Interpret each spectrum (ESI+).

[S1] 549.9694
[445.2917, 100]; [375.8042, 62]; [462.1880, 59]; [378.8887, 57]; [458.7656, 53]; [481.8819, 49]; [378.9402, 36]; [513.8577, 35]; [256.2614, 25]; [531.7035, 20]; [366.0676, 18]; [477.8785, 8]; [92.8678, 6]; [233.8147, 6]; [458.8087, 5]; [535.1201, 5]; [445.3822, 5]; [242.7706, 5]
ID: Reads as inorganic or metal-containing ion. (p = 0.65). Eluted at 0.5 min.

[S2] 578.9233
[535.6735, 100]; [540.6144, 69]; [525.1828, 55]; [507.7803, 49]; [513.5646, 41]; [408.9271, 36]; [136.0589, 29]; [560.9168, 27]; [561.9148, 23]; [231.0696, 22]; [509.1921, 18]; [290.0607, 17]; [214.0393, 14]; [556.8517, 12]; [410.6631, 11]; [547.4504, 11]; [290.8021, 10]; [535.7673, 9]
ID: Reads as inorganic or metal-containing ion. (p = 0.65). Eluted at 0.5 min.

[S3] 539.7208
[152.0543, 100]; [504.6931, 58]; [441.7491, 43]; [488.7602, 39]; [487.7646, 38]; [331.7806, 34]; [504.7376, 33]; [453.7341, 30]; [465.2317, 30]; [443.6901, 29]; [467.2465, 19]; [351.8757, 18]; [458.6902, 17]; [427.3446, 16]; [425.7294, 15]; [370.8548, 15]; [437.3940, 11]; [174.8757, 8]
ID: Reads as inorganic or metal-containing ion. (p = 0.65). Eluted at 0.5 min.

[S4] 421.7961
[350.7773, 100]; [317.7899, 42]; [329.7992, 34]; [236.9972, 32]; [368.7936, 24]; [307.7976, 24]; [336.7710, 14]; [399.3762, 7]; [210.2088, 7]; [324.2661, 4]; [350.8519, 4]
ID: Reads as inorganic or metal-containing ion. (p = 0.65). Eluted at 0.5 min.

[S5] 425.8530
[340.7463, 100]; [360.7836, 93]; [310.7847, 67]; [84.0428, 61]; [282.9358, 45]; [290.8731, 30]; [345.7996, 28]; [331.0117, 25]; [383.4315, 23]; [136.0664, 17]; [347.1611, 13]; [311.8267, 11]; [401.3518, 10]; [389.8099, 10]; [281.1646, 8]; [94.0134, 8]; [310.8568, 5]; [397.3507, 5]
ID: Reads as inorganic or metal-containing ion. (p = 0.65). Eluted at 0.6 min.

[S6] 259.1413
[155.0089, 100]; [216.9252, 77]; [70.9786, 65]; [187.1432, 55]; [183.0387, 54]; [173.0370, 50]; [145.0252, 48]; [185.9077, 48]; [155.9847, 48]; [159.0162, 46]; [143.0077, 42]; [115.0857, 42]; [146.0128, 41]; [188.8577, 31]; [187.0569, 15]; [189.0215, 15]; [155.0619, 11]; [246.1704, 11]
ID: Small ions: 115.0857 C5H11N2O+. Eluted at 0.9 min.

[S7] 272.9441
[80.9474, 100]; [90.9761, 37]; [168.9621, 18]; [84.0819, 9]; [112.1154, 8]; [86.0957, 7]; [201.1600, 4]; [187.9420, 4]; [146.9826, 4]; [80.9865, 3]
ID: Reads as inorganic or metal-containing ion. (p = 0.80). Eluted at 1.0 min.

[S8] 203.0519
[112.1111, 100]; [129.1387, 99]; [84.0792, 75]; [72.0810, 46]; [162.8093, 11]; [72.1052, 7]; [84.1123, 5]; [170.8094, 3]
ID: No annotation. Eluted at 1.2 min.

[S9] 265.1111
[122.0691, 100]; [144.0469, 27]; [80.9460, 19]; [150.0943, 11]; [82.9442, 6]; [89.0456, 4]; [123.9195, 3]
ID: Composition C12H17N4OS+; not identified further. A better scan would help confirm this. Much of the strong signal is not assigned to this ion. Eluted at 1.3 min.

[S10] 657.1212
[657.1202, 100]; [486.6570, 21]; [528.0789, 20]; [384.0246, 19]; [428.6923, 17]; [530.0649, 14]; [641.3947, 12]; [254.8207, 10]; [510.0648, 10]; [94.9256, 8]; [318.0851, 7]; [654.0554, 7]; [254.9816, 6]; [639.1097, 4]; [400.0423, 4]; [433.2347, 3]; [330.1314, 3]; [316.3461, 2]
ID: Losses from the precursor: H2O to 639.1097, C5H7NO3 to 528.0789. Eluted at 1.7 min.

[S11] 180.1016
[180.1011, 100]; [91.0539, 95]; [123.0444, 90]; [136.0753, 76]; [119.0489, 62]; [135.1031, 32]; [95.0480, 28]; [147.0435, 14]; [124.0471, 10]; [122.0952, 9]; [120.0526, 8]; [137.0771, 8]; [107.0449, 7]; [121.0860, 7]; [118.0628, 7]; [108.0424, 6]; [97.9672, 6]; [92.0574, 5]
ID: C10H14NO2+; most likely C10H13NO2 as [M+H]+. No structure assigned. (p = 0.77). Eluted at 1.9 min.

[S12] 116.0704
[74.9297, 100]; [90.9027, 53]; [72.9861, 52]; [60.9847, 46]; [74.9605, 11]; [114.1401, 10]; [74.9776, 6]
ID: Composition C5H10NO2+; not identified further. Much of the strong signal is not assigned to this ion. Eluted at 2.3 min.

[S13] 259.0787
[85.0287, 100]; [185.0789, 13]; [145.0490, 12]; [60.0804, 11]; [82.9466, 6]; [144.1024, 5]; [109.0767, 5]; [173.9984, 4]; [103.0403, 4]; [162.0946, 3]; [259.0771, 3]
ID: Losses from the precursor: C2H2O3 to 185.0789. Small ions: 85.0287 C4H5O2+. Eluted at 2.6 min.

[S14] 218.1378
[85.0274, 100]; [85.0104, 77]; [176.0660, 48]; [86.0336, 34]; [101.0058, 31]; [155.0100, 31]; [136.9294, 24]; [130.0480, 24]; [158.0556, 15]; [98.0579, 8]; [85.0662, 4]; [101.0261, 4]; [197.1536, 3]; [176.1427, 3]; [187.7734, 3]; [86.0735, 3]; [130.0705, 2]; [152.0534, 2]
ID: Composition C10H20NO4+; not identified further. Much of the strong signal is not assigned to this ion. Eluted at 2.7 min.

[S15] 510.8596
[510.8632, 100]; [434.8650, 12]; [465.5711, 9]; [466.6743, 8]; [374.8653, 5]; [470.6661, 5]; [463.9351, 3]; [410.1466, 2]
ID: Reads as inorganic or metal-containing ion. (p = 0.65). Eluted at 2.9 min.

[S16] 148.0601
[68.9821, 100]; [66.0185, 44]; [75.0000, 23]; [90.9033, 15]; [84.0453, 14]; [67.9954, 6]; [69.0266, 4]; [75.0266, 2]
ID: Losses from the precursor: CH2O2 + H2O to 84.0453. Best ion formula, uncertain: C5H10NO4+. Much of the strong signal is not assigned to this ion. Eluted at 3.1 min.

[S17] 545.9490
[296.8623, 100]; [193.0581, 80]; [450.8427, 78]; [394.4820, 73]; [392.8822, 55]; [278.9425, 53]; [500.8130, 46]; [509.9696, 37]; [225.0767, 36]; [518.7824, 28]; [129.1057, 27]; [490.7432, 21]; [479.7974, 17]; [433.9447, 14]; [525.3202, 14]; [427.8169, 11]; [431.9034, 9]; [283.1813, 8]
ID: Reads as inorganic or metal-containing ion. (p = 0.65). Eluted at 3.2 min.

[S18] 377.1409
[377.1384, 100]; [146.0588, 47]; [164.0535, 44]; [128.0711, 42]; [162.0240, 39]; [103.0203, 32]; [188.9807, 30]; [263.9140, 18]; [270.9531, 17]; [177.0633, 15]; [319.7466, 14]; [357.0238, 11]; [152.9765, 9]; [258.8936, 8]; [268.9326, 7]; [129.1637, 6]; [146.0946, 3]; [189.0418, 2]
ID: Small ions: 129.1637 C9H21+, 128.0711 C6H10NO2+. Eluted at 3.5 min.

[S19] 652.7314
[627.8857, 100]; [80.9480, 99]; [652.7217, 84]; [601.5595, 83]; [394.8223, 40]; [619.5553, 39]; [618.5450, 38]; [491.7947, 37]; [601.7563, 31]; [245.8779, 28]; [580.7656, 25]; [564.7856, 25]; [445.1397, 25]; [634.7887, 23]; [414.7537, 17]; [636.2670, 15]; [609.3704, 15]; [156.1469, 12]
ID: Reads as inorganic or metal-containing ion. (p = 0.65). Eluted at 3.5 min.

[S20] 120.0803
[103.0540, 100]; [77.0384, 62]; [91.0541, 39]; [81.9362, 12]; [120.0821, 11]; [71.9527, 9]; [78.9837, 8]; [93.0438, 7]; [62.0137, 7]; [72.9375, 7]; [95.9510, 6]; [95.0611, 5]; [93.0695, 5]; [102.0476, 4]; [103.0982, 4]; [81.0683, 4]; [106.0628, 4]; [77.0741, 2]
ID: Losses from the precursor: NH3 to 103.0540. Composition C8H10N+; not identified further. A better scan would help confirm this. (p = 0.98). Eluted at 3.6 min.

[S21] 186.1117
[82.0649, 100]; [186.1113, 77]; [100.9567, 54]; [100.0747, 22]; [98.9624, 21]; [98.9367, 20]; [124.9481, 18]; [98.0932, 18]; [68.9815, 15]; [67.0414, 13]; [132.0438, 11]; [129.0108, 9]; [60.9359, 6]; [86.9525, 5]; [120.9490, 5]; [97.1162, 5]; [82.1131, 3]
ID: C9H16NO3+; most likely C9H15NO3 as [M+H]+. No structure assigned. Eluted at 3.6 min.

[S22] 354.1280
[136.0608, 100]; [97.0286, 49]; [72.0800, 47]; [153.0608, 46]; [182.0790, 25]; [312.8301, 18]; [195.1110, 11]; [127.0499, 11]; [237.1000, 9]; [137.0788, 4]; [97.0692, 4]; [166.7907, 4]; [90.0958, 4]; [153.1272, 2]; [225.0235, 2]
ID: Small ions: 127.0499 C5H7N2O2+, 97.0286 C5H5O2+, 72.0800 C4H10N+. Eluted at 4.0 min.

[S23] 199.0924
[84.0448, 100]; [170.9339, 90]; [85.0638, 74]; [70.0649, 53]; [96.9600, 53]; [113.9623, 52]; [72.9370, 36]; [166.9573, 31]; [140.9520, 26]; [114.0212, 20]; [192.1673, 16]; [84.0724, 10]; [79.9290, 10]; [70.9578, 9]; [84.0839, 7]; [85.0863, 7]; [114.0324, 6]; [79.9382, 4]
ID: Unassigned. Eluted at 4.4 min.

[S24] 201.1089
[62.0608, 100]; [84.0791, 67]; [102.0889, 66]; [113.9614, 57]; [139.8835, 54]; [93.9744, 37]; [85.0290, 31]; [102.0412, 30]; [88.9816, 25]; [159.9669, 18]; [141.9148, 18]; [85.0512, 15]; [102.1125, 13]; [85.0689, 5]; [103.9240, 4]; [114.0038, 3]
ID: Small ions: 62.0608 C2H8NO+. Eluted at 4.5 min.

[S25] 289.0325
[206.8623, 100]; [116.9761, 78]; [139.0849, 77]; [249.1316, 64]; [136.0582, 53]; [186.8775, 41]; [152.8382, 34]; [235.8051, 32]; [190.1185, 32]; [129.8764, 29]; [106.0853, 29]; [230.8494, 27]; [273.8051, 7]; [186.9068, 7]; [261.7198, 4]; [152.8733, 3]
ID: Reads as inorganic or metal-containing ion. (p = 0.65). Eluted at 4.6 min.

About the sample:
Species: Homo sapiens
Acquired on: 6540 Q-TOF LC/MS
Run details: material: MAIT cells (CD161+ TCR Va7.2+), intracellular extract; time: 16 h; treatment: IL-12/IL-18 cytokines
Study: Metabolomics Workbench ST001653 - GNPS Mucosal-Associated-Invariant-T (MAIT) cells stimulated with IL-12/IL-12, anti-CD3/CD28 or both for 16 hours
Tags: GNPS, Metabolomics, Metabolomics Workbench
